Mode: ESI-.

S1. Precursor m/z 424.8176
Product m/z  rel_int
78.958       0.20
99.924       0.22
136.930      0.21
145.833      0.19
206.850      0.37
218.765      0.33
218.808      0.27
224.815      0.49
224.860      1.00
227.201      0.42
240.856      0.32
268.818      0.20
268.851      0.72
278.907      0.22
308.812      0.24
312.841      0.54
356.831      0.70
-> Likely inorganic or metal-containing ion. The spectrum may be mixed. Elutes at 1.1 min. Collision energy 40.

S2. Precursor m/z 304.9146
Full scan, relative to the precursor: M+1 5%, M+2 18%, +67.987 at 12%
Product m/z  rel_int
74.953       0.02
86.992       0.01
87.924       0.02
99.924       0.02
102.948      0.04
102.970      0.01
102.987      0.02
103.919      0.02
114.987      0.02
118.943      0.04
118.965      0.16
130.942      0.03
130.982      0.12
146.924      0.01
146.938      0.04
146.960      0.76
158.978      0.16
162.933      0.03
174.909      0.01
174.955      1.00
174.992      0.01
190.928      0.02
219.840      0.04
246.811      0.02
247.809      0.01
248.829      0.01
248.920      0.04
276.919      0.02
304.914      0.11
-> Likely inorganic or metal-containing ion. Elutes at 1.1 min. Collision energy 40.

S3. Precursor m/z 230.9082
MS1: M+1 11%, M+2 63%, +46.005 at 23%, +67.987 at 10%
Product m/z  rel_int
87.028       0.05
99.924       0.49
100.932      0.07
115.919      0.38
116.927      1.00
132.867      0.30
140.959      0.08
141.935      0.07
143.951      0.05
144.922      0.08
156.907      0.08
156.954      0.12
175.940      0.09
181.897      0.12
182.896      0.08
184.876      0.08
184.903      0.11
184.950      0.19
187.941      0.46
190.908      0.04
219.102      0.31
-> Likely inorganic or metal-containing ion. Elutes at 1.1 min. Collision energy 40.

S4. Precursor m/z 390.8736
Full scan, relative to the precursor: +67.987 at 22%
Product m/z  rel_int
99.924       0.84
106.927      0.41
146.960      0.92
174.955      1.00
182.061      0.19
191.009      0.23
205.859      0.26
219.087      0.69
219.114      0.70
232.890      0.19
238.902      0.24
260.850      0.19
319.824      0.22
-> Likely inorganic or metal-containing ion. Elutes at 1.1 min. Collision energy 40.

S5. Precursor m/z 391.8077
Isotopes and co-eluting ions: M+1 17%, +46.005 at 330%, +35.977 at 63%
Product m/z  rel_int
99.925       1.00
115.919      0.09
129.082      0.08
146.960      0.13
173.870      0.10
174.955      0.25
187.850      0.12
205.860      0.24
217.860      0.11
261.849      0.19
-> Likely inorganic or metal-containing ion. Elutes at 1.1 min. Collision energy 40.

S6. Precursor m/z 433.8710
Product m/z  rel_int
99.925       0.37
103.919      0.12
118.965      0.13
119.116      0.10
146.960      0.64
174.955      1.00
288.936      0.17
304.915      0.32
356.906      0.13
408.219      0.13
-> Likely inorganic or metal-containing ion. Elutes at 1.1 min. Collision energy 40.

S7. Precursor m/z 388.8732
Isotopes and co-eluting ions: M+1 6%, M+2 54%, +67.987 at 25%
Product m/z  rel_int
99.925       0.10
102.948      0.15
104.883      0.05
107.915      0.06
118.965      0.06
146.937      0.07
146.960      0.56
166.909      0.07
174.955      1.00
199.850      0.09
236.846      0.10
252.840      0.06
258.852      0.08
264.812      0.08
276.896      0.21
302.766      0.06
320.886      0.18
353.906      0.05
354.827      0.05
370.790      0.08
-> Likely inorganic or metal-containing ion. Elutes at 1.1 min. Collision energy 40.

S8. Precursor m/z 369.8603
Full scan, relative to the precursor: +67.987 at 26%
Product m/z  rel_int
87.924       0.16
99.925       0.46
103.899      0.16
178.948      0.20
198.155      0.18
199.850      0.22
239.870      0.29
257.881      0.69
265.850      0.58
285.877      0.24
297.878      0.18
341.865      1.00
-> Likely inorganic or metal-containing ion. Elutes at 1.1 min. Collision energy 40.

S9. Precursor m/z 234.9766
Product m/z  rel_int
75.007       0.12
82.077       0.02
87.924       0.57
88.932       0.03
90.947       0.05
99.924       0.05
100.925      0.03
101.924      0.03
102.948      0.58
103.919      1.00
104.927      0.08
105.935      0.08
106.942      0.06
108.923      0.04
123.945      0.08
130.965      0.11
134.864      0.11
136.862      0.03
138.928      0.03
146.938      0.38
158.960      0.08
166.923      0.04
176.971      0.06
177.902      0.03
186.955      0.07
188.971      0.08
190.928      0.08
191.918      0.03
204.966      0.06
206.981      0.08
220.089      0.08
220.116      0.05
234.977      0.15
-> Likely inorganic or metal-containing ion. The spectrum may be mixed. Elutes at 1.1 min. Collision energy 40.

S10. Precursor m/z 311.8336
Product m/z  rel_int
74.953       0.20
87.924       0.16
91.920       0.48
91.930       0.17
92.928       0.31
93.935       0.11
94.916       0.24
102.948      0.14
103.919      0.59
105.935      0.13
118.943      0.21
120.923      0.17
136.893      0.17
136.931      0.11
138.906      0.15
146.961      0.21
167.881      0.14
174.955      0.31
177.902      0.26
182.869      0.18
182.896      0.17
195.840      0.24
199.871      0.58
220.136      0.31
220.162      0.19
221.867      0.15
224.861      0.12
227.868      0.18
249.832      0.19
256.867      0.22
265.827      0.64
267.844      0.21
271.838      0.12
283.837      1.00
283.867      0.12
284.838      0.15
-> Likely inorganic or metal-containing ion. The spectrum may be mixed. Elutes at 1.1 min. Collision energy 40.

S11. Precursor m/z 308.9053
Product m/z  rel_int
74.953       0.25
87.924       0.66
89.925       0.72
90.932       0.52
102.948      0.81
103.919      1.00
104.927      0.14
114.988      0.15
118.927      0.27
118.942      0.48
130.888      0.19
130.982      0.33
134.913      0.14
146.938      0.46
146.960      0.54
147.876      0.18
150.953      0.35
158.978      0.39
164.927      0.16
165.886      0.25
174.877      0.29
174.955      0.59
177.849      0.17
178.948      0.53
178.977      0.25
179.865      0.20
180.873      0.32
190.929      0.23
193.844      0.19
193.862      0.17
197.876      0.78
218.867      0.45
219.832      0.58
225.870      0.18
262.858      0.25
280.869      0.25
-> Likely inorganic or metal-containing ion. The spectrum may be mixed. Elutes at 1.1 min. Collision energy 40.

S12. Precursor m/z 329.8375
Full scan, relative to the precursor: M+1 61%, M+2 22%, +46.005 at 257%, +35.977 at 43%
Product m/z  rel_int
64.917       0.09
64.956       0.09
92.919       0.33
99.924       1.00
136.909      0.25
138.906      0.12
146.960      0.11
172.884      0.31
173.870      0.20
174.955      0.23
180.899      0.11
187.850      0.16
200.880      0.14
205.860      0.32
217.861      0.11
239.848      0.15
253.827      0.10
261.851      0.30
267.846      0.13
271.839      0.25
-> Likely inorganic or metal-containing ion. Elutes at 1.1 min. Collision energy 40.

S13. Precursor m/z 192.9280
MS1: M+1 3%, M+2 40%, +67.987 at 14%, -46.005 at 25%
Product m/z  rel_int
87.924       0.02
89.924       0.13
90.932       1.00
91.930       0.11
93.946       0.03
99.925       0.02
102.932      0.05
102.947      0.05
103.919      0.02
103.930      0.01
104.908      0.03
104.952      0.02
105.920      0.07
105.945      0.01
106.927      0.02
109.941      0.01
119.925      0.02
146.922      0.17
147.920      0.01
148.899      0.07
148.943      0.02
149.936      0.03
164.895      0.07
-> Likely inorganic or metal-containing ion. Elutes at 1.1 min. Collision energy 40.

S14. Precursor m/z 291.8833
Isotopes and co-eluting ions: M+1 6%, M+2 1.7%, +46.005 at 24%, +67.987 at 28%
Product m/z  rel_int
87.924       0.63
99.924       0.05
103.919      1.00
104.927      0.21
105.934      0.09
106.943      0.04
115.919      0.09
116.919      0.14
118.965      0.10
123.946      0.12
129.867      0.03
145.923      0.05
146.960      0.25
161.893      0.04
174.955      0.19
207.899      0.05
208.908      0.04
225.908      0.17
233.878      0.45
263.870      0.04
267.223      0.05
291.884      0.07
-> Likely inorganic or metal-containing ion. Elutes at 1.1 min. Collision energy 40.

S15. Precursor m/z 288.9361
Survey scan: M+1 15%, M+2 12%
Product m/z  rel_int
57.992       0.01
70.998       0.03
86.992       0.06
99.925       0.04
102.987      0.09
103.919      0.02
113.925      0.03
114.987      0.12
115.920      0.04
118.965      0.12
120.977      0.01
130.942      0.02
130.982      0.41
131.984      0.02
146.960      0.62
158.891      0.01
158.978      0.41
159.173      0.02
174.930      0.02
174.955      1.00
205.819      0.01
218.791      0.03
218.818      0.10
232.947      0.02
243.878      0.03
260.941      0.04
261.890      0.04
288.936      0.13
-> Likely inorganic or metal-containing ion. Elutes at 1.1 min. Collision energy 40.

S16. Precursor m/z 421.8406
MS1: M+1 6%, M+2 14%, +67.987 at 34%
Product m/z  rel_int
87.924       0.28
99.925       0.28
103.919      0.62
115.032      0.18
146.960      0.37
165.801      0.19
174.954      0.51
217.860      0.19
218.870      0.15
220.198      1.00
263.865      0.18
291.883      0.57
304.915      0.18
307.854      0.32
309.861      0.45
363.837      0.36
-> Likely inorganic or metal-containing ion. Elutes at 1.1 min. Collision energy 40.

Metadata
Sample origin: Edwardsiella tarda
MS platform: Agilent 6470A
Time: 5 h
Treatment: exogenous L-arginine
Medium: M9 minimal medium
Material: Bacterial cells
Strain: ATCC 15947
Sample: sample source: Wild-type
Title: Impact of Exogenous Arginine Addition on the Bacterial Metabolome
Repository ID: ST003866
